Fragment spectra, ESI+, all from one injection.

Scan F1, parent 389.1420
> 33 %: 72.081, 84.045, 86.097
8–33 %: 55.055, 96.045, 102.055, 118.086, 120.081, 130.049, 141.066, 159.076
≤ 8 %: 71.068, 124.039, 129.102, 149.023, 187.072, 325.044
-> By mass alone: 86.097 C5H12N+, 84.045 C4H6NO+, 72.081 C4H10N+. Often a marker: 86.097 (leucine or isoleucine immonium), 84.045 (glutamate or glutamine fragment); isomers are possible. Formula: undetermined. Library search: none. RT = 215 s

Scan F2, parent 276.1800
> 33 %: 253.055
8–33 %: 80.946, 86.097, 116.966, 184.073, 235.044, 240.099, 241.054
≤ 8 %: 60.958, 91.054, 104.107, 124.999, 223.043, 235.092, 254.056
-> By mass alone: 104.107 C5H14NO+, 86.097 C5H12N+. Formula: undetermined. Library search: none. RT = 242 s

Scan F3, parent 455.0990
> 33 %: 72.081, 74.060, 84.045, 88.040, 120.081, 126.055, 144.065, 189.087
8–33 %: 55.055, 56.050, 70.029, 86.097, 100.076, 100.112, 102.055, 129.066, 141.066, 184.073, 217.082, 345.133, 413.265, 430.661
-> By mass alone: 88.040 C3H6NO2+, 84.045 C4H6NO+, 72.081 C4H10N+. Often a marker: 84.045 (glutamate or glutamine fragment); isomers are possible. Formula: undetermined. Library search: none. RT = 216 s

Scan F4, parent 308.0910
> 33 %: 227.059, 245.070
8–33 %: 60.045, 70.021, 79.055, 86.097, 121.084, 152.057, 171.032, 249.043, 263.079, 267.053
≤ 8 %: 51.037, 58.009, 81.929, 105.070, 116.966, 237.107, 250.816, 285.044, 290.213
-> By mass alone: 86.097 C5H12N+, 79.055 C6H7+, 60.045 C2H6NO+. Formula: undetermined. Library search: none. RT = 229 s

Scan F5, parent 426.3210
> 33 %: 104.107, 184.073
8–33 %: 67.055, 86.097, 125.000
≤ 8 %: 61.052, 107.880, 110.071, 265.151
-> By mass alone: 104.107 C5H14NO+, 86.097 C5H12N+, 67.055 C5H7+. Often a marker: 104.107 (choline); isomers are possible. Formula: undetermined. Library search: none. RT = 222 s

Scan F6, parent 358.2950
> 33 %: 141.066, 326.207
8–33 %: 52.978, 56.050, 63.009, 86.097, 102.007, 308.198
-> Best ion formula, uncertain: C20H40NO4+. A better scan would help confirm this. RT = 239 s

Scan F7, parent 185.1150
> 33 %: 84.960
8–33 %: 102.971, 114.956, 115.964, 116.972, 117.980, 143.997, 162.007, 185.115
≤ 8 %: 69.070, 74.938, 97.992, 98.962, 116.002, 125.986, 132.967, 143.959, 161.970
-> Reads as inorganic or metal-containing ion. A better scan would help confirm this. Estimated probability 0.78. RT = 217 s

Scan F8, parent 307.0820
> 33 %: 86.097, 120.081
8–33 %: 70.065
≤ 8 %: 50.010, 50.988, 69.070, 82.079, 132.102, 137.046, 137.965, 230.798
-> By mass alone: 120.081 C8H10N+, 86.097 C5H12N+, 70.065 C4H8N+. Often a marker: 120.081 (phenylalanine immonium), 86.097 (leucine or isoleucine immonium), 70.065 (proline immonium); isomers are possible. Formula: undetermined. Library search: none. RT = 231 s

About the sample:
Mass spectrometer: Q Exactive
Preparation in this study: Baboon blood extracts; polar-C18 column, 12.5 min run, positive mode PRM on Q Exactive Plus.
Run type: pooled QC
Method: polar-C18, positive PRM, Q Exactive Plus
Title: Massive UTEP BB Pos PRM 04192019
